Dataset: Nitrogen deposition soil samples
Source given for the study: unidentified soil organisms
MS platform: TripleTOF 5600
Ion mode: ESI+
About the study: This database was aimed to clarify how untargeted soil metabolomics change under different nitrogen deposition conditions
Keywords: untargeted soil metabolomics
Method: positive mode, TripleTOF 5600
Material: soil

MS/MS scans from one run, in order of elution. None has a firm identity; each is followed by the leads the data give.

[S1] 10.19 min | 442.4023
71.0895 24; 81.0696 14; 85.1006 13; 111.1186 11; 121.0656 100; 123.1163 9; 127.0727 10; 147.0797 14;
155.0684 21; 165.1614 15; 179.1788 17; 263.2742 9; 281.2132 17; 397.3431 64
Best ion formula, uncertain: C30H52NO+. A better scan would help confirm this. (p = 0.66).
Possible structures for C30H51NO [M+H]+ (probability): 6% C=C(C)C1CCC2(CN)CCC3(C)C(CCC4C5(C)CCC(O)C(C)(C)C5CCC43C)C12; 5% CC1(C)CCC2(CN)CCC3(C)C(=CCC4C5(C)CCC(O)C(C)(C)C5CCC43C)C2C1; 5% C=C(C)C1CCC2(CO)CCC3(C)C(CCC4C5(C)CCC(N)C(C)(C)C5CCC43C)C12; 4% CC1(CO)CCC2(C)CCC3(C)C(=CCC4C5(C)CCCNC(C)(C)C5CCC43C)C2C1; 80% other

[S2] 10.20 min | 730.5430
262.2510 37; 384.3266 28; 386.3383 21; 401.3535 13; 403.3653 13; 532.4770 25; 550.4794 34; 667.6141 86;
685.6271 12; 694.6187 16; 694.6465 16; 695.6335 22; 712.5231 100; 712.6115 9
Likely the lipid PC 32:2 (C40H76NO8P, [M+H]+). A better scan would help confirm this. (p = 0.80)

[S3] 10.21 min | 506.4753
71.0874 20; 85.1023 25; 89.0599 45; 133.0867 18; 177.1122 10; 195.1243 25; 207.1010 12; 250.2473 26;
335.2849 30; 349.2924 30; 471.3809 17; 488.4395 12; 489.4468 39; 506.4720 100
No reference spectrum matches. No formula scored well. Mass differences fit NH3 to 489.4468. Small ions: 89.0599 C4H9O2+, 85.1023 C6H13+. Often a marker: 89.0599 (polyethylene glycol unit); isomers are possible.
